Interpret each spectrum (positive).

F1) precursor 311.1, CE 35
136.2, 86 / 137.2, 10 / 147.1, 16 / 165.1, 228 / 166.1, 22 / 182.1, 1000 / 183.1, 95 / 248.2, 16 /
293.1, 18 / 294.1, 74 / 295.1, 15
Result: Ion formula probably C14H19N2O6+. The call may need more than this one scan. Eluted at 14.2 min.

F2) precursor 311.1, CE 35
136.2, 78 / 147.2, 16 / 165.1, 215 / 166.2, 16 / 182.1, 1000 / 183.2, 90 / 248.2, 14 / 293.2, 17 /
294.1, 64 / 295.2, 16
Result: Ion formula probably C14H19N2O6+. The call may need more than this one scan. Eluted at 14.2 min.

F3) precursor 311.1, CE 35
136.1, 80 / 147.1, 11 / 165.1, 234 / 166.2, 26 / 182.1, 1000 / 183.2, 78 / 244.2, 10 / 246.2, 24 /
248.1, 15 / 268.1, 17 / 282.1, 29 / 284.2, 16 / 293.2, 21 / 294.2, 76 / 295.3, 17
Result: Ion formula probably C14H19N2O6+. The call may need more than this one scan. Eluted at 14.3 min.

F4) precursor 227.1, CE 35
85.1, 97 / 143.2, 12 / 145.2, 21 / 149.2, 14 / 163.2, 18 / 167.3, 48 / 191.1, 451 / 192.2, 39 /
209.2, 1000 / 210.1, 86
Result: Ion formula probably C12H19O4+. The call may need more than this one scan. Eluted at 17.8 min.

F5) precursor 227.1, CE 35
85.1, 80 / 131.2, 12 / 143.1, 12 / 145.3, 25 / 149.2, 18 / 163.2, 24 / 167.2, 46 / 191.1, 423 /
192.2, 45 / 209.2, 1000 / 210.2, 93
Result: Ion formula probably C12H19O4+. The call may need more than this one scan. Eluted at 17.9 min.

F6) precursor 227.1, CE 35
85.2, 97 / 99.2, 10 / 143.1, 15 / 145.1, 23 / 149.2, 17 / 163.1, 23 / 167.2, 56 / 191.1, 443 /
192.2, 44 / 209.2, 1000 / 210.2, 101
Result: Ion formula probably C12H19O4+. The call may need more than this one scan. Eluted at 17.9 min.

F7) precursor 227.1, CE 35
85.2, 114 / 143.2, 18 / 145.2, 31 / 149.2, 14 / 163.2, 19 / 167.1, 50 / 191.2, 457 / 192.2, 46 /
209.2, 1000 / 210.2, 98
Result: Ion formula probably C12H19O4+. The call may need more than this one scan. Eluted at 18.0 min.

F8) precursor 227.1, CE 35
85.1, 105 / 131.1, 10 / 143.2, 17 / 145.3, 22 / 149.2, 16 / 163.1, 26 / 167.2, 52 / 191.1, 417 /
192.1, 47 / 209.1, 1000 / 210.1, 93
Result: Ion formula probably C12H19O4+. The call may need more than this one scan. Eluted at 18.0 min.

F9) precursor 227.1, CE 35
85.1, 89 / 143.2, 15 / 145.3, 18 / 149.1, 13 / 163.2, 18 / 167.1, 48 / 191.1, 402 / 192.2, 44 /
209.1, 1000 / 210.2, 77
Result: Ion formula probably C12H19O4+. The call may need more than this one scan. Eluted at 18.1 min.

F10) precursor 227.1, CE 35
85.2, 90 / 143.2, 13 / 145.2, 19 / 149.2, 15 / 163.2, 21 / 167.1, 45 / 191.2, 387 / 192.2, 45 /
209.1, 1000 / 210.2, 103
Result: Ion formula probably C12H19O4+. The call may need more than this one scan. Eluted at 18.1 min.

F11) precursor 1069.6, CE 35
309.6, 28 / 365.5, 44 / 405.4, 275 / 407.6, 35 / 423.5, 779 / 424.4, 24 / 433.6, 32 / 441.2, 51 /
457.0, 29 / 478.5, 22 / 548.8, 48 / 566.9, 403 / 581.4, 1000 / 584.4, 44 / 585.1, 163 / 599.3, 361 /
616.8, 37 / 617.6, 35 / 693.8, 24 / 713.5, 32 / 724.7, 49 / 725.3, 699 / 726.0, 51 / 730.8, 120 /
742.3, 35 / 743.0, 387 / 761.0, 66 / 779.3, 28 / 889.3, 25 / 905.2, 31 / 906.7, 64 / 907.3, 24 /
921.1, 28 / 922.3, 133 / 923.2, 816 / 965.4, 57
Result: Ion formula probably C51H89O23+. The call may need more than this one scan. Eluted at 33.3 min.

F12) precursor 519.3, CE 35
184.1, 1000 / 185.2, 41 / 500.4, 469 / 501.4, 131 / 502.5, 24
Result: Ion formula probably C30H47O7+. The call may need more than this one scan. Eluted at 37.2 min.

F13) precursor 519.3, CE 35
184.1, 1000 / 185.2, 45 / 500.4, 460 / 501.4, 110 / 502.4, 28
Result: Ion formula probably C30H47O7+. The call may need more than this one scan. Eluted at 37.2 min.

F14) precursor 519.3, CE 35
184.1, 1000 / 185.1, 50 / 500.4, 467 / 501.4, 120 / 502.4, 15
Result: Ion formula probably C30H47O7+. The call may need more than this one scan. The spectrum may be mixed. Eluted at 37.3 min.

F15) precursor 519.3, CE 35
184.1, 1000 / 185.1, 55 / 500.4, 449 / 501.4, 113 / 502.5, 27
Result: Ion formula probably C30H47O7+. The call may need more than this one scan. Eluted at 37.3 min.

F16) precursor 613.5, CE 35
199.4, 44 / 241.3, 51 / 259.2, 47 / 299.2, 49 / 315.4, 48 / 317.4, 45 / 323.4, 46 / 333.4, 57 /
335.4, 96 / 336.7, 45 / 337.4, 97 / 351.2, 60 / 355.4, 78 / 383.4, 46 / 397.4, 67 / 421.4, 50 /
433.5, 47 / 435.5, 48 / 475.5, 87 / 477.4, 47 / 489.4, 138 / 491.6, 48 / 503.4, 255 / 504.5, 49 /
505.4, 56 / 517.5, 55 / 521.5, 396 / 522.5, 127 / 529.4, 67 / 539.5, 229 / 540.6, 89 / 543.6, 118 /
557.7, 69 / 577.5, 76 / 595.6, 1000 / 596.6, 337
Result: Ion formula probably C39H65O5+. The call may need more than this one scan. Eluted at 43.4 min.

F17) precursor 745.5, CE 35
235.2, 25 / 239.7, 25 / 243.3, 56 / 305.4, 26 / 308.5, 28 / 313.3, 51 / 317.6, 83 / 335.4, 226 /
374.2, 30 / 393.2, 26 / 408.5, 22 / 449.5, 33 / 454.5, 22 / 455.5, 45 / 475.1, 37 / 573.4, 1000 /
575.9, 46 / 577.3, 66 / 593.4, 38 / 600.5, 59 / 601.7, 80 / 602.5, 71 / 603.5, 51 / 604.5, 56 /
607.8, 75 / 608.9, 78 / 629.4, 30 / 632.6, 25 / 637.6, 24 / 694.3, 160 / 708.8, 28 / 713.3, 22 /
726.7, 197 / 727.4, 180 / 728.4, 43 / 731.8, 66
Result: Ion formula probably C38H74NaO12+. The call may need more than this one scan. Eluted at 45.0 min.
Candidates for C38H74O12 [M+Na]+, with the chance of each: CCCCCCCCCCCCCCCCCC(=O)OCCOCCOCCOCCOCCOCCOCCOCCOCCOC(C)=O: 0.28 | other: 0.72

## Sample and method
Study organism: Glycine max
Acquired on: LTQ-FT (Thermo Fisher Scientific)
Run details: tissue: green seed; cultivar: Koitozairai; organism: Glycine max
Study: Comparison of seed metabolites among soybean varieties
